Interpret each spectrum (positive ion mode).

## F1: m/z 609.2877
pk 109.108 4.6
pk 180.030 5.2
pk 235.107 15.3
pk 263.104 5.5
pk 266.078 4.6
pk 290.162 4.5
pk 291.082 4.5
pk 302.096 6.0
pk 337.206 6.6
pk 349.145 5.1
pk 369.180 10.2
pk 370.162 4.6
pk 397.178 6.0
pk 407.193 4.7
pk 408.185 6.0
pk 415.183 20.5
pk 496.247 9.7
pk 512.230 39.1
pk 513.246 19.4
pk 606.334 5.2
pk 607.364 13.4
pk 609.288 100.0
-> Ion C30H42N4NaO8+, likely [M+Na]+ of C30H42N4O8; structure open. A better scan would help confirm this. Elutes at 240 s.
Peak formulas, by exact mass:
- 609.288: C30H42N4NaO8+ precursor
- 349.145: C22H21O4+
- 337.206: C22H27NO2+•
- 266.078: C11H12N3O5+
- 180.030: C8H6NO4+

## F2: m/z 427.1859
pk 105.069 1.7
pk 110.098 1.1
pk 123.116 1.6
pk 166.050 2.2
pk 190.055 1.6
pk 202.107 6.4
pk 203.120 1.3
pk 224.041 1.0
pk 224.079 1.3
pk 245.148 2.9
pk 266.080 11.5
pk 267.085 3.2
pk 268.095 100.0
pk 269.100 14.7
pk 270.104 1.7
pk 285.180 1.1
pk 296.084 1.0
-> Ion formula probably C23H27N2O6+. Elutes at 241 s.
Peak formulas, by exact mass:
- 268.095: C13H16O6+•
- 266.080: C13H14O6+•
- 202.107: C9H16NO4+

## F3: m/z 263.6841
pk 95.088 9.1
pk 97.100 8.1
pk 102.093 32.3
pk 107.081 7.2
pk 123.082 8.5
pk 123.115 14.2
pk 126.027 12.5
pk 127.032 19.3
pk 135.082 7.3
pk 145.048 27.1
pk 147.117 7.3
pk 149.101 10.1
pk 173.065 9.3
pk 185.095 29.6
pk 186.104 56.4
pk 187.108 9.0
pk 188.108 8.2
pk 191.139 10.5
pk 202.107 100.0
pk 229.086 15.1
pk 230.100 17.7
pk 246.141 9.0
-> No confident formula. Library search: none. Elutes at 243 s.

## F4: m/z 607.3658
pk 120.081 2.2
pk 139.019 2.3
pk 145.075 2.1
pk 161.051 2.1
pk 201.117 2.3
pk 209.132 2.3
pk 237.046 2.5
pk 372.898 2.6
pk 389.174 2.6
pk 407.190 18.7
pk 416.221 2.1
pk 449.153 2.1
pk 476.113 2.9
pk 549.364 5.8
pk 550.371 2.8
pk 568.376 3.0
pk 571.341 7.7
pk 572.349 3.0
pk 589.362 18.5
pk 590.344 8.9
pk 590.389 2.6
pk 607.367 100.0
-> Precursor loses NH3 to 590.344. By mass alone: 120.081 C8H10N+. No confident formula. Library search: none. Elutes at 246 s.

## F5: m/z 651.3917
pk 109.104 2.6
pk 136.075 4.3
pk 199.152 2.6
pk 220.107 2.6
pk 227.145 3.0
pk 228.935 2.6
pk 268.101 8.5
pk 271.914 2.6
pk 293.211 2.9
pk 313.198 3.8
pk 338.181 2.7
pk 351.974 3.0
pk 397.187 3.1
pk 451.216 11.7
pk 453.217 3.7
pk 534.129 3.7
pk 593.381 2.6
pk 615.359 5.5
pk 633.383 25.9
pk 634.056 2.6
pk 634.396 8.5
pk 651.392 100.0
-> Ion formula probably C36H59O8S+. Elutes at 248 s.
Peak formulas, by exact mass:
- 651.392: C36H59O8S+ precursor
- 634.396: C36H58O7S+•
- 633.383: C36H57O7S+
- 451.216: C24H35O6S+
- 397.187: C20H29O8+
- 313.198: C21H29S+
- 293.211: C18H29O3+
- 227.145: C16H19O+
- 199.152: C12H23S+

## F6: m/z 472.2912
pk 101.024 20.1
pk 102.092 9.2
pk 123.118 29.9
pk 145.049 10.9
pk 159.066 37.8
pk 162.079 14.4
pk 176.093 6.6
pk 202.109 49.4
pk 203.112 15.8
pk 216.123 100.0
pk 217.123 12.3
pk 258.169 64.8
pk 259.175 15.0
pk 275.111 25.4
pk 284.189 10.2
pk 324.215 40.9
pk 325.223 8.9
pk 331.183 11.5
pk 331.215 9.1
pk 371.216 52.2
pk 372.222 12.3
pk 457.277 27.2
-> By mass alone: 123.118 C9H15+, 102.092 C5H12NO+, 101.024 C4H5O3+. No confident formula. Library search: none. Elutes at 256 s.

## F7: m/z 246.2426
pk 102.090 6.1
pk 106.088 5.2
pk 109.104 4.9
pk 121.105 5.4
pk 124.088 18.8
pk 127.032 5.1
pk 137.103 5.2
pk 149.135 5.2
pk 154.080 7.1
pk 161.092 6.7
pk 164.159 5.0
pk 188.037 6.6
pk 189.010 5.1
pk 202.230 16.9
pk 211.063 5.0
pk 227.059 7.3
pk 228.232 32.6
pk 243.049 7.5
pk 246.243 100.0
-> The ion is C14H32NO2+. Elutes at 257 s.

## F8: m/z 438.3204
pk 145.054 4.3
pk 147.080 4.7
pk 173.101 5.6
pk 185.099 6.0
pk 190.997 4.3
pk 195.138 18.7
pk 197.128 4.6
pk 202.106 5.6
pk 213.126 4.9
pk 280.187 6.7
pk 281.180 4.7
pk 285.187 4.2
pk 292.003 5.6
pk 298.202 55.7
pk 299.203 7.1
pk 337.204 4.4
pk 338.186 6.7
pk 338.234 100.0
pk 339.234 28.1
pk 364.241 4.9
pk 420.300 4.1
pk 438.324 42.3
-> Candidate ion formulas, none certain: C25H44NO5+ (56% of fragment height). Assuming C25H44NO5+: peaks explained: 339.234 C23H31O2+, 338.234 C19H32NO4+, 337.204 C19H29O5+, 298.202 C16H28NO4+, 195.138 C12H19O2+, 147.080 C10H11O+. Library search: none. Elutes at 259 s.

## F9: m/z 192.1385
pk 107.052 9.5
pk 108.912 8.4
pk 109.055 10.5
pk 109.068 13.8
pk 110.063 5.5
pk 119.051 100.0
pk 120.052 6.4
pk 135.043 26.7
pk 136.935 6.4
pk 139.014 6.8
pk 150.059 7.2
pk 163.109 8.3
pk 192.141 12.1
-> The ion is C12H18NO+. A better scan would help confirm this. Much of the strong signal is not assigned to this ion. Elutes at 267 s.

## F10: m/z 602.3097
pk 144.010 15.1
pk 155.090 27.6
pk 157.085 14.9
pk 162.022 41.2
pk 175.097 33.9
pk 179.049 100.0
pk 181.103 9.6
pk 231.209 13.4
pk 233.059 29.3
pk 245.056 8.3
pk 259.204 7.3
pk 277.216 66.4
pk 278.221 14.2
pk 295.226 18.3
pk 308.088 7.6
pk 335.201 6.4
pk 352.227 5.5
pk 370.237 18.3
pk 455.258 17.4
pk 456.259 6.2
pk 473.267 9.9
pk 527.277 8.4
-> Ion C28H48N3O9S+, likely [M+H]+ of C28H47N3O9S; structure open. Likely class: Carboxylic acids and derivatives. Elutes at 275 s.
Peak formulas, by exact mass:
- 527.277: C26H43N2O7S+
- 352.227: C15H34N3O4S+
- 335.201: C15H31N2O4S+
- 277.216: C18H29O2+
- 259.204: C13H27N2O3+
- 245.056: C12H9N2O4+
- 181.103: C14H13+
- 175.097: C8H15O4+
- 155.090: C9H15S+

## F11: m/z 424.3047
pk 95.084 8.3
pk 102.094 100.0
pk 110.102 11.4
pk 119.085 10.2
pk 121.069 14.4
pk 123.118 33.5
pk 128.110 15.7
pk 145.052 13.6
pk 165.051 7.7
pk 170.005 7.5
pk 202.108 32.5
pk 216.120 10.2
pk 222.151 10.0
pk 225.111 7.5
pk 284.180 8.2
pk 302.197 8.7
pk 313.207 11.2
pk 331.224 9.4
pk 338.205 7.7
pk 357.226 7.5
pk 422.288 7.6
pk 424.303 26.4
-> Ion formula probably C24H42NO5+. Much of the strong signal is not assigned to this ion. Elutes at 281 s.

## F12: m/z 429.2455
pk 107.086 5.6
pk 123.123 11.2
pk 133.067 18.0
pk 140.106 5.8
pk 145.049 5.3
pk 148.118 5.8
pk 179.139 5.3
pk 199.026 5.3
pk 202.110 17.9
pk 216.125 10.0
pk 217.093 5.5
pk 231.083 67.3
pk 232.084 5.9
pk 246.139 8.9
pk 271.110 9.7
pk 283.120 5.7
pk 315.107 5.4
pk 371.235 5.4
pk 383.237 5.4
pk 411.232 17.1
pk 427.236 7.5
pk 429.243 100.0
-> By mass alone: 107.086 C8H11+. No confident formula. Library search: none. Elutes at 285 s.

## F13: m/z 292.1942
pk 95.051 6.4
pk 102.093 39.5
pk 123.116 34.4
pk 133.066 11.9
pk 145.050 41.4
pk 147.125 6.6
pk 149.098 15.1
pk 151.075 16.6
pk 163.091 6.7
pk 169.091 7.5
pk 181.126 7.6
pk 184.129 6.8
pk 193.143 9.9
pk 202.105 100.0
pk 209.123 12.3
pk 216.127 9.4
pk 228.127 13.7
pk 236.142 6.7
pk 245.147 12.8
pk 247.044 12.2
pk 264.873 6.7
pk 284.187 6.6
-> No confident formula. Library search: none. Elutes at 285 s.

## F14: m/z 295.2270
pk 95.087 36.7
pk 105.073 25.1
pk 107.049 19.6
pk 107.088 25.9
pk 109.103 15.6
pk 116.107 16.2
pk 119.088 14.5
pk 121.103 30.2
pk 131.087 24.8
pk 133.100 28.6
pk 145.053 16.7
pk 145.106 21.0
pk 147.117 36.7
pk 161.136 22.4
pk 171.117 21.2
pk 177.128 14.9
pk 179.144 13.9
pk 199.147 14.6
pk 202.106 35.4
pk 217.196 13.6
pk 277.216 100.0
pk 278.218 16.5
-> The ion is C18H31O3+. Elutes at 288 s.

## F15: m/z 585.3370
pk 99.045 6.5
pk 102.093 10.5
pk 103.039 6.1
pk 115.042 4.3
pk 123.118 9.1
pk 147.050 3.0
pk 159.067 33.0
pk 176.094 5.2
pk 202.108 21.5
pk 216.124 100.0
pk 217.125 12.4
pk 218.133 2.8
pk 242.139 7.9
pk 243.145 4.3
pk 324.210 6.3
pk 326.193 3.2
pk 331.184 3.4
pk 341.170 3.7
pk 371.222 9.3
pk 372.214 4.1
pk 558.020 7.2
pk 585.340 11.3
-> By mass alone: 123.118 C9H15+, 103.039 C4H7O3+, 99.045 C5H7O2+. No confident formula. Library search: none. Elutes at 292 s.

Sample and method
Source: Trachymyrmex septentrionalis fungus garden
Acquired on: maXis
Study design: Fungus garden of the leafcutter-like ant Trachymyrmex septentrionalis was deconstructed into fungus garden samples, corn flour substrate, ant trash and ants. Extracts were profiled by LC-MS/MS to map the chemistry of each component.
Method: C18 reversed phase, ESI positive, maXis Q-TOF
Material: fungus garden
Extract: dichloromethane:methanol 2:1
Title: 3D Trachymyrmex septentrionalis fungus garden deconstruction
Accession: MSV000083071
